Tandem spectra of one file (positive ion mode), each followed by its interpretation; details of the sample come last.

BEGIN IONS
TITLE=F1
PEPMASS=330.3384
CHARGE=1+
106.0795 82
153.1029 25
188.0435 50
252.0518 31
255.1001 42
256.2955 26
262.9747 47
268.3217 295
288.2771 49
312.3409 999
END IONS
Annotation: Likely formula C20H40O2 ([M+NH4]+, ion C20H44NO2+). Much of the strong signal is not assigned to this ion. It comes off at 612 s.

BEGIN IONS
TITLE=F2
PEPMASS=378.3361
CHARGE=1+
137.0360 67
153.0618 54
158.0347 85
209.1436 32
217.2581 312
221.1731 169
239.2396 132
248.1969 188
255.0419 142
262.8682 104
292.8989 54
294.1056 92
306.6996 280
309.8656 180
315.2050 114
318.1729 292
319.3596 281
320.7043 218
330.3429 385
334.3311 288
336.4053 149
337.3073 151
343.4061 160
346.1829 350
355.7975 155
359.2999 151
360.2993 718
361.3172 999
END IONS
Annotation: The ion is C22H45NNaO2+. This ion alone may not settle the call. Much of the strong signal is not assigned to this ion. It comes off at 612 s.

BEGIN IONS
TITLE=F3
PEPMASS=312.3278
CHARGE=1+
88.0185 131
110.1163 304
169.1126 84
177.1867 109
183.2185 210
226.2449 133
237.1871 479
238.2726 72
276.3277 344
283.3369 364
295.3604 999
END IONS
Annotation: Best ion formula, uncertain: C20H42NO+. This scan alone may not settle the call. Much of the strong signal is not assigned to this ion. It comes off at 613 s.

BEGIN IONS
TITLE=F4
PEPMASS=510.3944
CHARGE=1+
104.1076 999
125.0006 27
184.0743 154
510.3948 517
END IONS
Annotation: Likely the lipid LPC O-18:0 (C26H56NO6P, [M+H]+). (p = 0.75). It comes off at 614 s.
Annotated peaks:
104.1076: C5H14NO+
184.0743: C5H15NO4P+
510.3948: precursor

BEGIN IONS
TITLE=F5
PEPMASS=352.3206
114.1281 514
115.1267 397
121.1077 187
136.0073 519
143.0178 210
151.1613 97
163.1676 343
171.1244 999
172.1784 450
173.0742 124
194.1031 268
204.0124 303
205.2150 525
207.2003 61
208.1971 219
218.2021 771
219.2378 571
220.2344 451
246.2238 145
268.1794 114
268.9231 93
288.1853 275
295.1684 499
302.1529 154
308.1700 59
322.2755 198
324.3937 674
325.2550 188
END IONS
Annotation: Best ion formula, uncertain: C20H43NNaO2+. This ion alone may not settle the call. Much of the strong signal is not assigned to this ion. It comes off at 616 s.

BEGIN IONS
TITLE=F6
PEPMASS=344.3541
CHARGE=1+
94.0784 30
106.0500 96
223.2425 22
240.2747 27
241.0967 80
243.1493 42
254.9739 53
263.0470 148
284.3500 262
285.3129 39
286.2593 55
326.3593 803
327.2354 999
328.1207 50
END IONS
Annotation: Best ion formula, uncertain: C21H46NO2+. This scan alone may not settle the call. Much of the strong signal is not assigned to this ion. It comes off at 617 s.

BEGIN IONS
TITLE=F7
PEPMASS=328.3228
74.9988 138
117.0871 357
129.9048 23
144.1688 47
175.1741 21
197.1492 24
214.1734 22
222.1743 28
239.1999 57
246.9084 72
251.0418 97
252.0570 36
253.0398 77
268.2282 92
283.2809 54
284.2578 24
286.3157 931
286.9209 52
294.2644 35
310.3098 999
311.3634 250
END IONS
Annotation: Best ion formula, uncertain: C20H42NO2+. Much of the strong signal is not assigned to this ion. It comes off at 618 s.

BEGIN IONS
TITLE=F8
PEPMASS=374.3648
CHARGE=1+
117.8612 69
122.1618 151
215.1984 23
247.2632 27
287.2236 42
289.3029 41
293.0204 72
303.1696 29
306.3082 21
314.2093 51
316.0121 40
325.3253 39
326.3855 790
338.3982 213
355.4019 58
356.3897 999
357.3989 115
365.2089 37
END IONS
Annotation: Best ion formula, uncertain: C22H48NO3+. This scan alone may not settle the call. Much of the strong signal is not assigned to this ion. It comes off at 619 s.

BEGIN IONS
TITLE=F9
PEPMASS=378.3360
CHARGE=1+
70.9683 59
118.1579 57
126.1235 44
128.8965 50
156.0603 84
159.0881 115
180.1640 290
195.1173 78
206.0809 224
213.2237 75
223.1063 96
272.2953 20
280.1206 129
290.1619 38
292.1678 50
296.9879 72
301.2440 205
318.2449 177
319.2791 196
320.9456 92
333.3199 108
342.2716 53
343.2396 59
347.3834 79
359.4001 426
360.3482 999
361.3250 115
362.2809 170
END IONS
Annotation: The ion is C22H45NNaO2+. This ion alone may not settle the call. Much of the strong signal is not assigned to this ion. It comes off at 622 s.

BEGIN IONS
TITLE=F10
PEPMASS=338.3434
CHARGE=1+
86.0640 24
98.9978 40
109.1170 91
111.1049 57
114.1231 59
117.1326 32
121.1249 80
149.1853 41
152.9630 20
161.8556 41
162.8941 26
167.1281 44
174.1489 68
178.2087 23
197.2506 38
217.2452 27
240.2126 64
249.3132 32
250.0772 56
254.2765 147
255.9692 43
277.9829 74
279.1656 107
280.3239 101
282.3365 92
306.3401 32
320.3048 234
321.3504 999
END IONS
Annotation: Best ion formula, uncertain: C22H44NO+. This scan alone may not settle the call. Much of the strong signal is not assigned to this ion. It comes off at 623 s.

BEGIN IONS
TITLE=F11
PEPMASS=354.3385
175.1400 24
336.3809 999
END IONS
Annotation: Best ion formula, uncertain: C22H44NO2+. Much of the strong signal is not assigned to this ion. It comes off at 625 s.

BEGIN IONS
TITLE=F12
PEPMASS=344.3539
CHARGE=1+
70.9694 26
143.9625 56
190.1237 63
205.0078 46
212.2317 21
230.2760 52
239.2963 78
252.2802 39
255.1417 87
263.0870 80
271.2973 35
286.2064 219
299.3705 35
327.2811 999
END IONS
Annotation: The ion is C21H46NO2+. This scan alone may not settle the call. Much of the strong signal is not assigned to this ion. It comes off at 627 s.

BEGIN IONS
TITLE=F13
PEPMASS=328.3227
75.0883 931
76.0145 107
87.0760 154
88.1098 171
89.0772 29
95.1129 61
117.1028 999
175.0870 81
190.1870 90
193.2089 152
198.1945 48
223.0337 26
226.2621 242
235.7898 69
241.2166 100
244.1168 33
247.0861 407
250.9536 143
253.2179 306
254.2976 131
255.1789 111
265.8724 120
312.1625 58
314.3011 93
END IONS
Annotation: Best ion formula, uncertain: C20H42NO2+. Much of the strong signal is not assigned to this ion. It comes off at 628 s.

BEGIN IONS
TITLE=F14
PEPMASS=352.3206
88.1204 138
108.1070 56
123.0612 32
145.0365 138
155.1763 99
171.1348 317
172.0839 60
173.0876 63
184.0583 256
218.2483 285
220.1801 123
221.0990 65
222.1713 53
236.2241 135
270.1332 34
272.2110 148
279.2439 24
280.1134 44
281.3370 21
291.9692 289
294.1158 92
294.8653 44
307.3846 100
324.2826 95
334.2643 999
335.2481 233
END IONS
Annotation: The ion is C20H43NNaO2+. This ion alone may not settle the call. Much of the strong signal is not assigned to this ion. It comes off at 630 s.

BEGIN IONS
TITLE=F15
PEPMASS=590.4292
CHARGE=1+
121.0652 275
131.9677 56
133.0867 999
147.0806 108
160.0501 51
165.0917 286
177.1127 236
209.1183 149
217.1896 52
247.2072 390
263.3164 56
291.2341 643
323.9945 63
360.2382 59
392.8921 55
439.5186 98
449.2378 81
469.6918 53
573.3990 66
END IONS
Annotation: [M+NH4]+ of C31H56O9; a weak lead is CCCCCCCCCc1ccc(OCCOCCOCCOCCOCCOCCOCCOCCO)cc1 or something close to it. (p = 0.52). It comes off at 631 s.
Chance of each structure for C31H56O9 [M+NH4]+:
0.33 CCCCCCCCCc1ccc(OCCOCCOCCOCCOCCOCCOCCOCCO)cc1
0.04 CCC(C)CCC(CC)c1ccc(OCCOCCOCCOCCOCCOCCOCCOCCO)cc1
0.04 CCCCCCC(C)(C)c1ccc(OCCOCCOCCOCCOCCOCCOCCOCCO)cc1
0.03 CCCCC(CCCC)c1ccc(OCCOCCOCCOCCOCCOCCOCCOCCO)cc1
0.56 other
Annotated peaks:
121.0652: C8H9O+
147.0806: C10H11O+
165.0917: C10H13O2+
209.1183: C12H17O3+
247.2072: C17H27O+
291.2341: C19H31O2+

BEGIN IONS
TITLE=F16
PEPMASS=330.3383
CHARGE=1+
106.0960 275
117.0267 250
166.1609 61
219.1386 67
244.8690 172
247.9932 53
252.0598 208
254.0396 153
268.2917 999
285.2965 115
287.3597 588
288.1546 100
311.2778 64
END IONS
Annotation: Best ion formula, uncertain: C20H44NO2+. Much of the strong signal is not assigned to this ion. It comes off at 632 s.

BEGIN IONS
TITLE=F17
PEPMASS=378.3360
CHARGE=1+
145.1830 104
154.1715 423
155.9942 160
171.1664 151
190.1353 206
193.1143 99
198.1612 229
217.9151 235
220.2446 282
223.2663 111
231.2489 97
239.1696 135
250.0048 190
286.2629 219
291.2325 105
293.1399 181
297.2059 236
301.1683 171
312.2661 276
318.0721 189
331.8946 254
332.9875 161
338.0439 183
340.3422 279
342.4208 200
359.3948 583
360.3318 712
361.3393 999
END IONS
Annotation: Best ion formula, uncertain: C22H45NNaO2+. This ion alone may not settle the call. Much of the strong signal is not assigned to this ion. It comes off at 632 s.

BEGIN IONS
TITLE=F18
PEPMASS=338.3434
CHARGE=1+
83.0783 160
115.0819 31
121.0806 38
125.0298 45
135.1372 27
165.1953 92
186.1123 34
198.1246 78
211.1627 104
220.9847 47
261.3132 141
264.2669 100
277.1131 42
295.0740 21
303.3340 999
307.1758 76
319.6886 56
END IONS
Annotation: Best ion formula, uncertain: C22H44NO+. This scan alone may not settle the call. Much of the strong signal is not assigned to this ion. It comes off at 633 s.

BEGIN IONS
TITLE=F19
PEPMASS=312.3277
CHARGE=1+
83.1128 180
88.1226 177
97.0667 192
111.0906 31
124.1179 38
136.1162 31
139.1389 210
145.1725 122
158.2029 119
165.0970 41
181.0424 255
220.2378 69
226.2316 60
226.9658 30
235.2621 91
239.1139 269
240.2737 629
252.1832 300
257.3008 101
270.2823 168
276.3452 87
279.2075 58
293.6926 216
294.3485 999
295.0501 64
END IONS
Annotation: The ion is C20H42NO+. This scan alone may not settle the call. Much of the strong signal is not assigned to this ion. It comes off at 633 s.

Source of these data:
Source: Homo sapiens
Instrument: LTQ Orbitrap Velos
Preparation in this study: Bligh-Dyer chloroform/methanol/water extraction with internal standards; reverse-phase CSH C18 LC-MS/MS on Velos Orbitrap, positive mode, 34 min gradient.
Time: 48 h
Treatment: viral protein orf10 plasmid
Material: cells
Strain: HEK293T
Title: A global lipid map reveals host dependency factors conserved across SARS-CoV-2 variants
